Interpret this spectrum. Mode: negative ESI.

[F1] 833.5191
833.5191 8 precursor
582.3388 1
581.3365 7
580.3339 32
579.3308 100 C28H52O10P-
435.2519 1
409.2363 2
Annotation: Likely formula C43H79O13P ([M-H]-, ion C43H78O13P-). Likely class: Glycerophospholipids. This scan alone may not settle the call.
